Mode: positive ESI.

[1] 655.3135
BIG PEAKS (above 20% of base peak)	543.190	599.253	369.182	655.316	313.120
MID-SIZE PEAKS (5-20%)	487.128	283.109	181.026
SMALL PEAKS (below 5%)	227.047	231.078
Precursor loses C4H8 to 599.253. Formula candidates: C40H44N2NaO5+ (score 0.23, explains 100%). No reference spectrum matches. RT = 13.4 min

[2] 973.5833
BIG PEAKS (above 20% of base peak)	487.268	375.135 [C20H24O5P+]	431.181 [C34H23+]
MID-SIZE PEAKS (5-20%)	319.036	262.955
SMALL PEAKS (below 5%)	888.546	488.385
Best ion formula, uncertain: C58H87O8P2+. This scan alone may not settle the call. RT = 13.5 min.
Possible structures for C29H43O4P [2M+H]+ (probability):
  CC(C)(C)c1cc2c(c(C(C)(C)C)c1)OP(=O)(O)Oc1c(cc(C(C)(C)C)cc1C(C)(C)C)C2 (30%)
  not listed (70%)

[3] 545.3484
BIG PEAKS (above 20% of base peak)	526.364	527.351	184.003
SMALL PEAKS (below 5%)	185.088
Best ion formula, uncertain: C31H50N2O4P+. Another ion of the same compound would help confirm this. Much of the strong signal is not assigned to this ion. RT = 15.2 min

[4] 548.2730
BIG PEAKS (above 20% of base peak)	385.273 [C25H37O3+]	407.256 [C25H36NaO3+]	120.966	164.008 [C2H8NNaO4P+]	505.232 [C25H39NaO7P+]
MID-SIZE PEAKS (5-20%)	145.998 [C2H6NNaO3P+]	195.003 [C3H9NaO6P+]	487.218	425.265
SMALL PEAKS (below 5%)	119.085 [C9H11+]	184.073	93.070	105.070	91.054	131.085	107.085	185.076	133.101	186.077	95.086	176.992	548.279 [precursor]	121.101	159.117	147.116	145.101
Tentatively the lipid LPE 22:6 (C27H44NO7P, [M+Na]+). RT = 14.5 min

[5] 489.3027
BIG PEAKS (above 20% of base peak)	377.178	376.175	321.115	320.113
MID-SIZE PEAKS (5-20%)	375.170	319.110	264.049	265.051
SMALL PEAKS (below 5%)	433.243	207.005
Best ion formula, uncertain: C29H44O4P+. The selected precursor is its M+2 isotope peak. RT = 14.4 min

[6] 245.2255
BIG PEAKS (above 20% of base peak)	245.226 [precursor]
MID-SIZE PEAKS (5-20%)	182.073	161.132 [C12H17+]
SMALL PEAKS (below 5%)	133.101 [C10H13+]	147.117 [C11H15+]	175.148 [C13H19+]	181.065	163.148 [C12H19+]	189.164 [C14H21+]	119.086 [C9H11+]	121.101 [C9H13+]	149.132 [C11H17+]	135.117 [C10H15+]	95.086 [C7H11+]	109.101 [C8H13+]	203.179 [C15H23+]	217.041	105.070 [C8H9+]	107.086 [C8H11+]	123.117 [C9H15+]	137.133 [C10H17+]	93.070 [C7H9+]	217.195 [C16H25+]	91.054 [C7H7+]	177.164 [C13H21+]	151.148 [C11H19+]
Ion formula C18H29+; adduct and structure open. RT = 13.7 min.
Possible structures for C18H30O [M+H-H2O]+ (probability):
  octadeca-7,9,12,15-tetraen-6-ol, CCC=CCC=CCC=CC=CC(O)CCCCC (6%)
  octadeca-6,10,12,15-tetraen-9-ol, CCC=CCC=CC=CC(O)CC=CCCCCC (6%)
  octadeca-4,6,9,12-tetraen-3-ol, CCCCCC=CCC=CCC=CC=CC(O)CC (4%)
  not listed (84%)

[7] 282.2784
BIG PEAKS (above 20% of base peak)	282.279 [precursor]	247.242 [C18H31+]	97.101 [C7H13+]	265.253 [C18H33O+]	135.117 [C10H15+]	114.091 [C6H12NO+]	95.086 [C7H11+]	111.117 [C8H15+]	149.132 [C11H17+]	121.101 [C9H13+]	109.101 [C8H13+]	128.107 [C7H14NO+]	100.076 [C5H10NO+]	163.148	111.080 [C7H11O+]
MID-SIZE PEAKS (5-20%)	125.096 [C8H13O+]	142.122 [C8H16NO+]	97.065 [C6H9O+]	107.086 [C8H11+]	123.117 [C9H15+]	139.112 [C9H15O+]	177.164	156.138 [C9H18NO+]	153.127 [C10H17O+]	191.179	93.070 [C7H9+]	170.154 [C10H20NO+]	125.133 [C9H17+]
Tentatively the lipid FA 18:1 amide (C18H35NO, [M+H]+). RT = 14.8 min

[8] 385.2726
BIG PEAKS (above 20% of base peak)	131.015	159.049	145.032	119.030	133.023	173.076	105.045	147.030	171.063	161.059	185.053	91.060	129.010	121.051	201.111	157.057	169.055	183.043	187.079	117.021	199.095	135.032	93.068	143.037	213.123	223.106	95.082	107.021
Ion formula C25H37O3+; adduct and structure open. This scan alone may not settle the call. Much of the strong signal is not assigned to this ion. RT = 14.4 min

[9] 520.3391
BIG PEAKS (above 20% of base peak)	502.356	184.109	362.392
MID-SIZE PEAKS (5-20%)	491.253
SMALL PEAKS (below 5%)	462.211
Best ion formula, uncertain: C26H51NO7P+. This scan alone may not settle the call. Much of the strong signal is not assigned to this ion. RT = 14.5 min

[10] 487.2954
BIG PEAKS (above 20% of base peak)	375.172 [C21H28O4P+]
MID-SIZE PEAKS (5-20%)	319.109 [C17H20O4P+]	431.234 [C25H36O4P+]
Tentatively CC(C)(C)c1cc2c(c(C(C)(C)C)c1)OP(=O)(O)Oc1c(cc(C(C)(C)C)cc1C(C)(C)C)C2 (C29H43O4P, [M+H]+). RT = 14.3 min.
Possible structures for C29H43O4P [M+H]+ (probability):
  CC(C)(C)c1cc2c(c(C(C)(C)C)c1)OP(=O)(O)Oc1c(cc(C(C)(C)C)cc1C(C)(C)C)C2 (54%)
  CC(C)(C)c1ccc2c(C(C)(C)C)c1Cc1c(C(C)(C)C)ccc(c1C(C)(C)C)OP(=O)(O)O2 (4%)
  COP1(=O)Oc2c(cc(C(C)(C)C)cc2C(C)(C)C)-c2cc(C(C)(C)C)cc(C(C)(C)C)c2O1 (4%)
  CC(C)(C)c1cc2c(c(C(C)(C)C)c1)Cc1c(cc(C(C)(C)C)cc1C(C)(C)C)OP(=O)(O)O2 (4%)
  not listed (34%)

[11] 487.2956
BIG PEAKS (above 20% of base peak)	375.172 [C21H28O4P+]	319.109 [C17H20O4P+]
MID-SIZE PEAKS (5-20%)	431.234 [C25H36O4P+]
Tentatively CC(C)(C)c1cc2c(c(C(C)(C)C)c1)OP(=O)(O)Oc1c(cc(C(C)(C)C)cc1C(C)(C)C)C2 (C29H43O4P, [M+H]+). Class: Organic phosphoric acids and derivatives. RT = 13.2 min.
Possible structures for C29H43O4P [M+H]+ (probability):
  CC(C)(C)c1cc2c(c(C(C)(C)C)c1)OP(=O)(O)Oc1c(cc(C(C)(C)C)cc1C(C)(C)C)C2 (54%)
  CC(C)(C)c1ccc2c(C(C)(C)C)c1Cc1c(C(C)(C)C)ccc(c1C(C)(C)C)OP(=O)(O)O2 (4%)
  COP1(=O)Oc2c(cc(C(C)(C)C)cc2C(C)(C)C)-c2cc(C(C)(C)C)cc(C(C)(C)C)c2O1 (4%)
  CC(C)(C)c1cc2c(c(C(C)(C)C)c1)Cc1c(cc(C(C)(C)C)cc1C(C)(C)C)OP(=O)(O)O2 (4%)
  not listed (34%)

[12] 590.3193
BIG PEAKS (above 20% of base peak)	146.982 [C2H5NaO4P+]	531.248 [C27H41NaO7P+]	407.255	385.274 [C25H37O3+]
SMALL PEAKS (below 5%)	590.321 [precursor]	104.107	133.086
Probably LPC 22:6, C30H50NO7P, as [M+Na]+. RT = 13.7 min

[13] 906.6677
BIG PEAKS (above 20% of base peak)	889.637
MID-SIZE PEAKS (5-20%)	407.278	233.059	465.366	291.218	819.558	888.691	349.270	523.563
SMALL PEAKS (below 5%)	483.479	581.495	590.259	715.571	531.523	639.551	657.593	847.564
Ion formula C45H96NO16+; adduct and structure open. This scan alone may not settle the call. RT = 13.8 min

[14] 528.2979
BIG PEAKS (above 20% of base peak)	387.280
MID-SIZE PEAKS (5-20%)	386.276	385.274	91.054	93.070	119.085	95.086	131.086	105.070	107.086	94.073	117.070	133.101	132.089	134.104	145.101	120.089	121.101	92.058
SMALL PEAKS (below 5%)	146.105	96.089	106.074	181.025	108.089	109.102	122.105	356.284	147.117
Precursor loses C2H8NO4P to 387.280. Low-mass fragments fit 145.101 C11H13+, 133.101 C10H13+, 131.086 C10H11+, 121.101 C9H13+, 119.085 C9H11+, 117.070 C9H9+, 107.086 C8H11+, 105.070 C8H9+, 95.086 C7H11+, 93.070 C7H9+, 91.054 C7H7+. Formula: undetermined. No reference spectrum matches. RT = 14.4 min

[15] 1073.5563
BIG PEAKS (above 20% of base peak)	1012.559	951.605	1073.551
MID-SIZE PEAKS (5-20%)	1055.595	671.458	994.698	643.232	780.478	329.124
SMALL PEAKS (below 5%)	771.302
Best ion formula, uncertain: C54H88N2NaO14P2+. Another ion of the same compound would help confirm this. RT = 14.7 min

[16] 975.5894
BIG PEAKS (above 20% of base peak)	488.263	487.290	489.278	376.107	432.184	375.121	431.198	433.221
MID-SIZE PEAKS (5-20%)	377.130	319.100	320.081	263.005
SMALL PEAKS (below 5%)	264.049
Best ion formula, uncertain: C58H87O8P2+. The selected precursor is its M+2 isotope peak. RT = 15.2 min

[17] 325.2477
BIG PEAKS (above 20% of base peak)	307.263	114.091 [C6H12NO+]	100.076 [C5H10NO+]	95.086 [C7H11+]	109.101 [C8H13+]	149.132 [C11H17+]	121.101 [C9H13+]	163.148 [C12H19+]	173.132 [C13H17+]	123.117 [C9H15+]	262.216 [C17H28NO+]	107.085 [C8H11+]	135.117 [C10H15+]	290.211 [C18H28NO2+]	93.070 [C7H9+]	289.251
MID-SIZE PEAKS (5-20%)	196.133 [C11H18NO2+]	131.085 [C10H11+]	277.215	159.117 [C12H15+]	128.107 [C7H14NO+]	209.153 [C13H21O2+]	91.054 [C7H7+]	97.101 [C7H13+]	126.091 [C7H12NO+]	111.080 [C7H11O+]	112.075 [C6H10NO+]	182.118 [C10H16NO2+]
Best ion formula, uncertain: C18H33N2O3+. Another ion of the same compound would help confirm this. RT = 14.0 min

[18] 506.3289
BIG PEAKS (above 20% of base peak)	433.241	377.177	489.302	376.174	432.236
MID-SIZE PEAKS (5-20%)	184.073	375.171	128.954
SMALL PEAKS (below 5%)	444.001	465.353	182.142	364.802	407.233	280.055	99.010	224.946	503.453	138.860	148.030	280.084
Best ion formula, uncertain: C29H47NO4P+. The selected precursor is its M+2 isotope peak. RT = 13.3 min

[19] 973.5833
BIG PEAKS (above 20% of base peak)	487.211	375.172 [C21H28O4P+]	431.144 [C33H19O+]
MID-SIZE PEAKS (5-20%)	319.126
SMALL PEAKS (below 5%)	263.018	914.717
Best ion formula, uncertain: C58H87O8P2+. This scan alone may not settle the call. RT = 14.5 min.
Possible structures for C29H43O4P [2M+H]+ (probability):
  CC(C)(C)c1cc2c(c(C(C)(C)C)c1)OP(=O)(O)Oc1c(cc(C(C)(C)C)cc1C(C)(C)C)C2 (30%)
  not listed (70%)

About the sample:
Organism: Mus musculus
Mass spectrometer: LTQ Orbitrap Velos
Material: brain cortex
Strain: C57BL/6J
Treatment: West Nile virus E218A mutant
Method: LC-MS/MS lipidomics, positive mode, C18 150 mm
Time: 2 days
Extract: MPLEx chloroform/methanol, lipid phase
Dataset: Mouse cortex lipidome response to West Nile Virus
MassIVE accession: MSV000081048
